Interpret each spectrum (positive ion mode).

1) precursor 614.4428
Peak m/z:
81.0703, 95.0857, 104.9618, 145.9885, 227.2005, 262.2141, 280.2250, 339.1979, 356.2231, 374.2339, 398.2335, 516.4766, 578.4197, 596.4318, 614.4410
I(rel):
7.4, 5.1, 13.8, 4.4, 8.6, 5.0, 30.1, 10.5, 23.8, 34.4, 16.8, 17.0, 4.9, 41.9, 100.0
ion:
C6H9+, C7H11+, H2NaO3S+, C2H5NNaO3S+, C14H27O2+, C15H29NNaO+, C15H31NNaO2+, C17H32NaO3S+, C17H35NNaO3S+, C17H37NNaO4S+, C19H37NNaO4S+, C32H63NNaO2+ loss of H2O4S, -, C32H63NNaO5S+ loss of H2O, precursor
Tentative composition C32H65NNaO6S+. Observed at 7.9 min.
Chance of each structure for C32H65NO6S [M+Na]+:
  CC(C)CCCCCCCCCCCC(O)C(CS(=O)(=O)O)NC(=O)C(O)CCCCCCCCCCC(C)C (19%)
  none of these (81%)

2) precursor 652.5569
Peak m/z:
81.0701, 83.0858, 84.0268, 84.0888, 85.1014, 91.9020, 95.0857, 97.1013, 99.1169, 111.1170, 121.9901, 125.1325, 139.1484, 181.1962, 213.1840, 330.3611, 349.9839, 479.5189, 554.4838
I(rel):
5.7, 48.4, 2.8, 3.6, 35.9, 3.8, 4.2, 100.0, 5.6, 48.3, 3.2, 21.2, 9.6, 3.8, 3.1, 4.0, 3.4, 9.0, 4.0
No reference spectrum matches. Formula candidates: C45H70N3+, score 0.09. Low-mass fragments fit 139.1484 C10H19+, 125.1325 C9H17+, 111.1170 C8H15+, 99.1169 C7H15+, 97.1013 C7H13+, 85.1014 C6H13+, 83.0858 C6H11+, 81.0701 C6H9+. Observed at 8.0 min.

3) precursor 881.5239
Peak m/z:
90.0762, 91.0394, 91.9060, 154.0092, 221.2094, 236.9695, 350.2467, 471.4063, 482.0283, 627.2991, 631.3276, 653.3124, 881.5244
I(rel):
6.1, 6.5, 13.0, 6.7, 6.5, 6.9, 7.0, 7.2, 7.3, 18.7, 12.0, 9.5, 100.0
Tentative composition C45H78NaO15+. This scan alone may not settle the call. Observed at 8.0 min.

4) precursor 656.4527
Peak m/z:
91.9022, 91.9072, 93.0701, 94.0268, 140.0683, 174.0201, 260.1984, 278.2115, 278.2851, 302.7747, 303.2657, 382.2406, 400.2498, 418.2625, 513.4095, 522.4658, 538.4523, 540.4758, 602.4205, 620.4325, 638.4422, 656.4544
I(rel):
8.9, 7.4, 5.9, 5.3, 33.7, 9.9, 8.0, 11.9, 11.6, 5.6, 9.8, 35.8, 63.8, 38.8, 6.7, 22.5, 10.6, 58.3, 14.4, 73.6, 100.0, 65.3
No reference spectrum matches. No formula scored well. Mass differences fit H2O to 638.4422, 2 H2O to 620.4325, 3 H2O to 602.4205. Low-mass fragments fit 93.0701 C7H9+. Observed at 8.0 min.

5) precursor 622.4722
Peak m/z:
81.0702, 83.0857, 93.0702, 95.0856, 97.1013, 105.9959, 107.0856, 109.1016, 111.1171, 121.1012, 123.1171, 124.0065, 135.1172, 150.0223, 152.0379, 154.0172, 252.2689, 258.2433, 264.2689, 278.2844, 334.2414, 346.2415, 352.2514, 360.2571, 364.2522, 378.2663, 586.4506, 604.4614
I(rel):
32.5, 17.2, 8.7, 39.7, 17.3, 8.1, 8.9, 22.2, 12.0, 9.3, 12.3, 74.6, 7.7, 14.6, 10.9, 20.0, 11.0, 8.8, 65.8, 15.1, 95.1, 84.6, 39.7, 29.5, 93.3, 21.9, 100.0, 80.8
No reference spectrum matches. Formula candidates: C33H68NO7S+, score 0.37. Mass differences fit H2O to 604.4614, 2 H2O to 586.4506. Low-mass fragments fit 135.1172 C10H15+, 111.1171 C8H15+, 109.1016 C8H13+, 107.0856 C8H11+, 97.1013 C7H13+, 95.0856 C7H11+, 93.0702 C7H9+, 83.0857 C6H11+, 81.0702 C6H9+. Observed at 8.1 min.

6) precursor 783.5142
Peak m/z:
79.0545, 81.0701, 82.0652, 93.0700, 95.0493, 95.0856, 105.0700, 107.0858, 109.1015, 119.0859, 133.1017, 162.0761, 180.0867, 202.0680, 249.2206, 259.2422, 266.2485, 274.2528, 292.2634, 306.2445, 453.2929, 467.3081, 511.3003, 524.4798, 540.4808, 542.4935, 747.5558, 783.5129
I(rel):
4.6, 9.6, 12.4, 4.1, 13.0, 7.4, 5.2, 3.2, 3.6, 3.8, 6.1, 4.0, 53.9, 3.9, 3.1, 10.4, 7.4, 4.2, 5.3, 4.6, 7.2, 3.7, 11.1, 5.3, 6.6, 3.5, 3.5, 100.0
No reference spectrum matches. No formula scored well. Low-mass fragments fit 133.1017 C10H13+, 119.0859 C9H11+, 109.1015 C8H13+, 107.0858 C8H11+, 105.0700 C8H9+, 95.0856 C7H11+, 95.0493 C6H7O+, 93.0700 C7H9+, 82.0652 C5H8N+, 81.0701 C6H9+, 79.0545 C6H7+. Observed at 8.1 min.

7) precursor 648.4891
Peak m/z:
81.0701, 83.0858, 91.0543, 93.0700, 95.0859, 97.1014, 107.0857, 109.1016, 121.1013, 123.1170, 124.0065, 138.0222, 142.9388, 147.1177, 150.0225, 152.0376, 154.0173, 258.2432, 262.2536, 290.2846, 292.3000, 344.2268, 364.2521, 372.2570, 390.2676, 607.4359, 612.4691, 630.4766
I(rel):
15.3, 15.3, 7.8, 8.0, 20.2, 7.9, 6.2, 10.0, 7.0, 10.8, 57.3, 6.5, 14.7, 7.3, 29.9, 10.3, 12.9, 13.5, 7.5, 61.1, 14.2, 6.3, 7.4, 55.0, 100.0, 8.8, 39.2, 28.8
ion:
C6H9+, C6H11+, C7H7+, C7H9+, C7H11+, C7H13+, C8H11+, C8H13+, -, -, C2H6NO3S+, C3H8NO3S+, -, C11H15+, C4H8NO3S+, C4H10NO3S+, C3H8NO4S+, C15H32NO2+, C18H32N+, C20H36N+, C20H38N+, C18H34NO3S+, C18H38NO4S+, C20H38NO3S+, C20H40NO4S+, -, -, C35H68NO6S+ loss of H2O
Ion C35H70NO7S+, likely [M+H]+ of C35H69NO7S; structure open. Observed at 8.1 min.

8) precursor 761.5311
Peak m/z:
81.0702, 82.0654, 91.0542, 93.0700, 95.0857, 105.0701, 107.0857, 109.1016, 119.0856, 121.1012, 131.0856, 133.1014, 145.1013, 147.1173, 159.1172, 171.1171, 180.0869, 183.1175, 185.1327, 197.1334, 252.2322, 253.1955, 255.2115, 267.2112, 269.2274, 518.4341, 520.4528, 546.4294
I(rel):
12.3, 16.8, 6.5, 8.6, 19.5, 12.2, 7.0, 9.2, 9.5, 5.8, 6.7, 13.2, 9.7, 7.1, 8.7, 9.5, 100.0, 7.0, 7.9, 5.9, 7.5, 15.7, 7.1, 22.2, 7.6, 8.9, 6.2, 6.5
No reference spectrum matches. No formula scored well. Low-mass fragments fit 171.1171 C13H15+, 159.1172 C12H15+, 147.1173 C11H15+, 145.1013 C11H13+, 133.1014 C10H13+, 131.0856 C10H11+, 119.0856 C9H11+, 109.1016 C8H13+, 107.0857 C8H11+, 105.0701 C8H9+, 95.0857 C7H11+, 93.0700 C7H9+, 91.0542 C7H7+, 82.0654 C5H8N+, 81.0702 C6H9+. Observed at 8.1 min.

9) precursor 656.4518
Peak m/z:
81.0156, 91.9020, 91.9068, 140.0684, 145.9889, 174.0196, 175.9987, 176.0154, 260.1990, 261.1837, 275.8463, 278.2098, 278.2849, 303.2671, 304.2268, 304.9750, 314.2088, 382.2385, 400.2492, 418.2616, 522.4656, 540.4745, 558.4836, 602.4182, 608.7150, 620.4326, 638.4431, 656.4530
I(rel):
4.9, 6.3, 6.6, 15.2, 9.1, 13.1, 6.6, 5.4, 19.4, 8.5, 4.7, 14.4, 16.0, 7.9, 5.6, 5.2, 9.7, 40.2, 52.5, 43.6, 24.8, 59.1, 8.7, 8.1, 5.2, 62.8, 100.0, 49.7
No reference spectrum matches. Formula candidates: C34H67NNaO7S+, score 0.40. Mass differences fit H2O to 638.4431, 2 H2O to 620.4326. Observed at 8.1 min.

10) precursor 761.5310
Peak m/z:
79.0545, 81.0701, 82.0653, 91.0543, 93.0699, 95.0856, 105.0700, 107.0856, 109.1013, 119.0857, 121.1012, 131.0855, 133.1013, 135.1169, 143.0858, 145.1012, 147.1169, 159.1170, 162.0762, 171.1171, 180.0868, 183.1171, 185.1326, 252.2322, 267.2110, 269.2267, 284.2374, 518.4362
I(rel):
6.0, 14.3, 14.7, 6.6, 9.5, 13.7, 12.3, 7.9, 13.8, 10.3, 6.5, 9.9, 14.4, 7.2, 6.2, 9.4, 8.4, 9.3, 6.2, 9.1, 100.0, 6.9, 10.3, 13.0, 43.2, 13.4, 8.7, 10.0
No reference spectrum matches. No formula scored well. Low-mass fragments fit 171.1171 C13H15+, 162.0762 C6H12NO4+, 159.1170 C12H15+, 147.1169 C11H15+, 145.1012 C11H13+, 143.0858 C11H11+, 135.1169 C10H15+, 133.1013 C10H13+, 131.0855 C10H11+, 119.0857 C9H11+, 109.1013 C8H13+, 107.0856 C8H11+, 105.0700 C8H9+, 95.0856 C7H11+, 93.0699 C7H9+, 91.0543 C7H7+, 82.0653 C5H8N+, 81.0701 C6H9+, 79.0545 C6H7+. Observed at 8.2 min.

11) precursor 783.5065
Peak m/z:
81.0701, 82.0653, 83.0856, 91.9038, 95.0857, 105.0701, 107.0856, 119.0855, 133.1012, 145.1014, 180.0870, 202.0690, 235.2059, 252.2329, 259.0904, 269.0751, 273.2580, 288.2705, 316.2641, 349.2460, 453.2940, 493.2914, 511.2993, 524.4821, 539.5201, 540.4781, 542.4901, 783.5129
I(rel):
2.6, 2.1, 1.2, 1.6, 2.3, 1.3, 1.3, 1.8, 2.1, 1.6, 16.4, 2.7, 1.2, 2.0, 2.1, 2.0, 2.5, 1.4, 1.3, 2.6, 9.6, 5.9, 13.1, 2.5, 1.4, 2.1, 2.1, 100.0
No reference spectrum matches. No formula scored well. Low-mass fragments fit 145.1014 C11H13+, 133.1012 C10H13+, 119.0855 C9H11+, 107.0856 C8H11+, 105.0701 C8H9+, 95.0857 C7H11+, 83.0856 C6H11+, 82.0653 C5H8N+, 81.0701 C6H9+. Observed at 8.2 min.

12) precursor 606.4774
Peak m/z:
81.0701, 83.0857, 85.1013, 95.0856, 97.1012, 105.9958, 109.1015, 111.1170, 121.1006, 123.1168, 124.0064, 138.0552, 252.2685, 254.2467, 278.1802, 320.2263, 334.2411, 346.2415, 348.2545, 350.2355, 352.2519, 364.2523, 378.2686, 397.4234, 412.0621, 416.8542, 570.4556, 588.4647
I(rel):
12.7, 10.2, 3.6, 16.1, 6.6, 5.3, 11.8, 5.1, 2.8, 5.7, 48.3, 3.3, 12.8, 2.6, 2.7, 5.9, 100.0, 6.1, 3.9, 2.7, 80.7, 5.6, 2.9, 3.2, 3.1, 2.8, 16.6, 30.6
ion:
C6H9+, C6H11+, -, C7H11+, C7H13+, C2H4NO2S+, C8H13+, C8H15+, -, -, C2H6NO3S+, -, C17H34N+, -, -, C16H34NO3S+, C17H36NO3S+, C18H36NO3S+, -, -, C17H38NO4S+, C18H38NO4S+, -, -, -, -, C33H64NO4S+ loss of 2 H2O, C33H66NO5S+ loss of H2O
Ion C33H68NO6S+, likely [M+H]+ of C33H67NO6S; structure open. Observed at 8.2 min.
Chance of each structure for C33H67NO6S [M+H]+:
  CC(C)CCCCCCCCCCCC(O)C(=O)NC(CS(=O)(=O)O)C(O)CCCCCCCCCCCC(C)C (in silico) (7%)
  CCCCCCCCCCCCCCC(O)C(=O)NC(CS(=O)(=O)O)C(O)CCCCCCCCCCCCCC (4%)
  none of these (89%)

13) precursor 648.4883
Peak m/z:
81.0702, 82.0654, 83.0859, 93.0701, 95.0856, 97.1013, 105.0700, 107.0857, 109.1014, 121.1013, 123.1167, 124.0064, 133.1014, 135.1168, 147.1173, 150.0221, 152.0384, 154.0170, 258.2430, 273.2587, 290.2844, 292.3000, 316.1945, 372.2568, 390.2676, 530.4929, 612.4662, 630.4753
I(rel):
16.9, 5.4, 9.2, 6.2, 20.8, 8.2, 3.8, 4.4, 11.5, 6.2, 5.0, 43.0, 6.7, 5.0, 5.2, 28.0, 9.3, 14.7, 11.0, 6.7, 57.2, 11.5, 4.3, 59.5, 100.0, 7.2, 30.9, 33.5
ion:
C6H9+, C5H8N+, C6H11+, C7H9+, C7H11+, C7H13+, -, C8H11+, C8H13+, -, -, C2H6NO3S+, C10H13+, C10H15+, C11H15+, C4H8NO3S+, C4H10NO3S+, C3H8NO4S+, C15H32NO2+, C20H33+, C20H36N+, C20H38N+, C16H30NO3S+, C20H38NO3S+, C20H40NO4S+, -, C35H66NO5S+ loss of 2 H2O, C35H68NO6S+ loss of H2O
Ion C35H70NO7S+, likely [M+H]+ of C35H69NO7S; structure open. Observed at 8.2 min.

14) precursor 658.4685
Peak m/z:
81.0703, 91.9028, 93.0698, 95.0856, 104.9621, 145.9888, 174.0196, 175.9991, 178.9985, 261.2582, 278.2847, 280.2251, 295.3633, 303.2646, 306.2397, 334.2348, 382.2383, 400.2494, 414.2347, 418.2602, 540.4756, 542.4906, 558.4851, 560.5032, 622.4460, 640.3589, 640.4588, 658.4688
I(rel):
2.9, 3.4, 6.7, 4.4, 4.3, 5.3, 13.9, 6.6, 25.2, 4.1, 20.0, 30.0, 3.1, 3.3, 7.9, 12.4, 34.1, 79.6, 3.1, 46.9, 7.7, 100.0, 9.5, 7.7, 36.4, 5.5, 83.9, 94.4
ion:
-, -, C7H9+, C7H11+, H2NaO3S+, C2H5NNaO3S+, -, C3H7NNaO4S+, -, C19H33+, C19H36N+, C15H31NNaO2+, -, -, C17H33NNaO2+, -, C19H37NNaO3S+, C19H39NNaO4S+, -, C19H41NNaO5S+, -, -, -, C34H67NNaO3+ loss of H2O4S, -, -, C34H67NNaO6S+ loss of H2O, precursor
Ion C34H69NNaO7S+, likely [M+Na]+ of C34H69NO7S; structure open. This ion alone may not settle the call. Observed at 8.2 min.

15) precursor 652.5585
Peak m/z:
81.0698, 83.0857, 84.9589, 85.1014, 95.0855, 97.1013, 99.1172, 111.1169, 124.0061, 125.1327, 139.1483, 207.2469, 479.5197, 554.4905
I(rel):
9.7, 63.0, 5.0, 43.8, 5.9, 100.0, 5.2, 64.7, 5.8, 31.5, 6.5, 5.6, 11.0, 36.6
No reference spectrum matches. No formula scored well. Low-mass fragments fit 139.1483 C10H19+, 125.1327 C9H17+, 111.1169 C8H15+, 99.1172 C7H15+, 97.1013 C7H13+, 95.0855 C7H11+, 85.1014 C6H13+, 83.0857 C6H11+, 81.0698 C6H9+. Observed at 8.2 min.

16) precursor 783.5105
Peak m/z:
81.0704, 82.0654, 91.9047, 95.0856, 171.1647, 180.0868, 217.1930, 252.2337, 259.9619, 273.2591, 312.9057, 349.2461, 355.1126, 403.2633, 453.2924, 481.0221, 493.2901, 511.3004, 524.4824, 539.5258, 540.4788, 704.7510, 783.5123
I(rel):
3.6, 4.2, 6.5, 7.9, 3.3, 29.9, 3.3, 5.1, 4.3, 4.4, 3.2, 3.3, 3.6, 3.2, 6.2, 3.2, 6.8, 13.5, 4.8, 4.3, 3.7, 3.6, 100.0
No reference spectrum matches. No formula scored well. Low-mass fragments fit 95.0856 C7H11+, 82.0654 C5H8N+, 81.0704 C6H9+. Observed at 8.3 min.

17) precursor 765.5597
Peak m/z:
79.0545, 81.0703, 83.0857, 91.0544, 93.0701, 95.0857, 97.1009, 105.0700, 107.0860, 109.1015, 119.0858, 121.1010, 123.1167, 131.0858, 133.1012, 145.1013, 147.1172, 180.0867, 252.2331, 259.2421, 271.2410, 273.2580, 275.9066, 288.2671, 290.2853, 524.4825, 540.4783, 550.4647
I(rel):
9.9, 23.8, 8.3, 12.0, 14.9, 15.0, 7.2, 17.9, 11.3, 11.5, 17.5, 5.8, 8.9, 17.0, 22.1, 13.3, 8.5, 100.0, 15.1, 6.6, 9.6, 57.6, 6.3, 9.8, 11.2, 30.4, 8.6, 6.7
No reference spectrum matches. No formula scored well. Low-mass fragments fit 147.1172 C11H15+, 145.1013 C11H13+, 133.1012 C10H13+, 131.0858 C10H11+, 119.0858 C9H11+, 109.1015 C8H13+, 107.0860 C8H11+, 105.0700 C8H9+, 97.1009 C7H13+, 95.0857 C7H11+, 93.0701 C7H9+, 91.0544 C7H7+, 83.0857 C6H11+, 81.0703 C6H9+, 79.0545 C6H7+. Observed at 8.3 min.

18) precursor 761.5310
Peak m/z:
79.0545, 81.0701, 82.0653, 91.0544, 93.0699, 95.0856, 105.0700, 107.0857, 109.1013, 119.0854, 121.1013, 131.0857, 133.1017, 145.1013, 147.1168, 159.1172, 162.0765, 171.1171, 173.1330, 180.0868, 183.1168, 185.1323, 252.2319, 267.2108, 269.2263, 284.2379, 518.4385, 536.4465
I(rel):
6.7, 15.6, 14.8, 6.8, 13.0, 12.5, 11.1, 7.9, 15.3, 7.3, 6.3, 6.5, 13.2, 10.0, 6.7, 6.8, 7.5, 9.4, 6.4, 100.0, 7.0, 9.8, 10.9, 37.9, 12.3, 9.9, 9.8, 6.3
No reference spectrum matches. No formula scored well. Low-mass fragments fit 173.1330 C13H17+, 171.1171 C13H15+, 162.0765 C6H12NO4+, 159.1172 C12H15+, 147.1168 C11H15+, 145.1013 C11H13+, 133.1017 C10H13+, 131.0857 C10H11+, 119.0854 C9H11+, 109.1013 C8H13+, 107.0857 C8H11+, 105.0700 C8H9+, 95.0856 C7H11+, 93.0699 C7H9+, 91.0544 C7H7+, 82.0653 C5H8N+, 81.0701 C6H9+, 79.0545 C6H7+. Observed at 8.3 min.

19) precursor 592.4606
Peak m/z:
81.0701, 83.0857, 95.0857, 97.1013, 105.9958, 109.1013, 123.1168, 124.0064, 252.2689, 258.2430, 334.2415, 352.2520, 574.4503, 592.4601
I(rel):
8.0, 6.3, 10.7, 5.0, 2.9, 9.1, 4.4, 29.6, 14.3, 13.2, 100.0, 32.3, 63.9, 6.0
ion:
C6H9+, C6H11+, C7H11+, C7H13+, -, C8H13+, -, C2H6NO3S+, C17H34N+, C15H32NO2+, C17H36NO3S+, C17H38NO4S+, C32H64NO5S+ loss of H2O, precursor
Tentatively CC(C)CCCCCCCCCCCC(O)C(CS(=O)(=O)O)NC(=O)C(O)CCCCCCCCCCC(C)C or a related isomer (C32H65NO6S, [M+H]+). Class: Fatty Acyls. Observed at 8.3 min.
Chance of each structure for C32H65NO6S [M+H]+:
  CC(C)CCCCCCCCCCCC(O)C(CS(=O)(=O)O)NC(=O)C(O)CCCCCCCCCCC(C)C (35%)
  CCCCCCCCCCCCCCC(O)C(CS(=O)(=O)O)NC(=O)C(O)CCCCCCCCCCCCC (12%)
  none of these (53%)

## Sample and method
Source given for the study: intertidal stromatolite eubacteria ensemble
Acquired on: Q Exactive
Study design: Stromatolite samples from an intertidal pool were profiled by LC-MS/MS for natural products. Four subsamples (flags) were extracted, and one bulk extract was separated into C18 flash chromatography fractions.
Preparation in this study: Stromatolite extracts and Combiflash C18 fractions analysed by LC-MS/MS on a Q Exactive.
Setting: intertidal pool
Project: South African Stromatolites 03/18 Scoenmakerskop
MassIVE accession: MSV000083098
